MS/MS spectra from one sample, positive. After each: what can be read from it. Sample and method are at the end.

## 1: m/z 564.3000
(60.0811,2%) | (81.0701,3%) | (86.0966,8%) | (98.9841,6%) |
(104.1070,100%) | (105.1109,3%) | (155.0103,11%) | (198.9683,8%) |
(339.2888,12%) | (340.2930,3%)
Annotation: Fragments with one fitting formula: 104.1070 C5H14NO+, 86.0966 C5H12N+. Possible markers: 104.1070 (choline). Formula: undetermined. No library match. Observed at 6.4 min.

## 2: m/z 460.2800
(65.0389,4%) | (86.0966,8%) = C5H12N+ | (89.0600,6%) | (91.9269,5%) |
(104.1073,19%) = C5H14NO+ | (120.9662,6%) | (163.0147,5%) | (175.0904,5%) |
(176.9925,36%) = C3H7NaO5P+ | (184.0727,6%) | (321.1743,6%) | (417.2375,100%) = C19H39NaO6P+ (loss of C2H5N) |
(418.2400,7%) | (460.2789,9%) = precursor
Annotation: Ion formula probably C21H44NNaO6P+. Confidence 0.76. Observed at 6.8 min.

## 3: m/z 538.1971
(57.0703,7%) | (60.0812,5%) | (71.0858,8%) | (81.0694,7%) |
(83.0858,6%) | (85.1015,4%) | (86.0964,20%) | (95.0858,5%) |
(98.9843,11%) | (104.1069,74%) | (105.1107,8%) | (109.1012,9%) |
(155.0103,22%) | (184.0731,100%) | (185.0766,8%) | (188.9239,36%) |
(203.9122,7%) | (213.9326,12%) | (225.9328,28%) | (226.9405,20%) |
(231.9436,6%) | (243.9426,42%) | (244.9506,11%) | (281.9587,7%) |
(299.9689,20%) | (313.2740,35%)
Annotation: Fragments with one fitting formula: 109.1012 C8H13+, 104.1069 C5H14NO+, 95.0858 C7H11+, 86.0964 C5H12N+, 83.0858 C6H11+, 81.0694 C6H9+, 71.0858 C5H11+, 60.0812 C3H10N+, 57.0703 C4H9+. Possible markers: 104.1069 (choline). Formula: undetermined. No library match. Observed at 6.6 min.

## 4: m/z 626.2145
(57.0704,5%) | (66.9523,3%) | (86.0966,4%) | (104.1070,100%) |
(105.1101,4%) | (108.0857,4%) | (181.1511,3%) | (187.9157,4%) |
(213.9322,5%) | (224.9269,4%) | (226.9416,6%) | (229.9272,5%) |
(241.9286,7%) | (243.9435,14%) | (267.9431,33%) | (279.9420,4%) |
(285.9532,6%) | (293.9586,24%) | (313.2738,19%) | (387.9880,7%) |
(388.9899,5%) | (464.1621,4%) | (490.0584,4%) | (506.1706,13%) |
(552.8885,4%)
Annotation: Fragments with one fitting formula: 104.1070 C5H14NO+, 57.0704 C4H9+. Possible markers: 104.1070 (choline). Formula: undetermined. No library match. Observed at 6.3 min.

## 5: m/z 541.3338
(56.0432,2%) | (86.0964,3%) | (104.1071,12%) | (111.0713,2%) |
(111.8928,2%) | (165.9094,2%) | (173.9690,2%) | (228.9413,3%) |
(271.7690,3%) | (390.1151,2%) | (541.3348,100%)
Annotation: Fragments with one fitting formula: 104.1071 C5H14NO+, 86.0964 C5H12N+. Possible markers: 104.1071 (choline), 86.0964 (leucine or isoleucine immonium). Formula: undetermined. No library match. Observed at 6.7 min.

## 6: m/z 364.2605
(55.0547,2%) | (56.0501,2%) | (58.0655,2%) | (69.0703,3%) |
(83.0859,3%) | (84.0809,13%) = C5H10N+ | (95.0856,2%) | (266.2839,100%) = C18H36N+ (loss of H3PO4) |
(267.2874,9%) | (364.2612,61%) = precursor
Annotation: Composition C18H39NO4P+; not identified further. Confidence 0.94. Observed at 6.4 min.

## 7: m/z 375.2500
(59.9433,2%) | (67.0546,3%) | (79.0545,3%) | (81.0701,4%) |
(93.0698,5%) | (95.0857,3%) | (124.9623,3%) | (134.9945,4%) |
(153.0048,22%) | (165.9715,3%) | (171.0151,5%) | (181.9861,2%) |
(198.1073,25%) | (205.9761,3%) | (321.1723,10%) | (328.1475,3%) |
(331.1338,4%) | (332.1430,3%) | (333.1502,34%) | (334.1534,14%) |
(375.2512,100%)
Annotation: Composition C21H36NaO4+; not identified further. Another ion of the same compound would help confirm this. Some main peaks are unassigned, so the spectrum may be mixed. Observed at 6.9 min.

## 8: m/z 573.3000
(57.0704,14%) = C4H9+ | (69.0701,4%) = C5H9+ | (71.0858,15%) = C5H11+ | (81.0701,4%) = C6H9+ |
(83.0856,6%) = C6H11+ | (85.1012,10%) = C6H13+ | (86.0966,4%) | (95.0856,9%) = C7H11+ |
(98.9843,14%) = H4O4P+ | (104.1070,18%) | (109.1013,4%) = C8H13+ | (155.0105,29%) = C3H8O5P+ |
(184.0731,8%) | (239.2383,3%) | (257.0030,2%) | (313.2732,100%) = C19H37O3+ |
(314.2765,8%)
Annotation: Likely the lipid LPI 16:0 (C25H49O12P, [M+H]+). Confidence 0.77. Observed at 6.3 min.

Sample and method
Sample origin: Mus musculus
Mass spectrometer: Q Exactive
Preparation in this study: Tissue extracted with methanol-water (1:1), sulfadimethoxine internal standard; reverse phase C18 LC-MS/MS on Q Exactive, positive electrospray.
This injection: extract: methanol-water (1:1); material: stomach; method: reverse phase C18, positive ESI, Q Exactive
Study: ABX 3D Mouse Plates 1-16
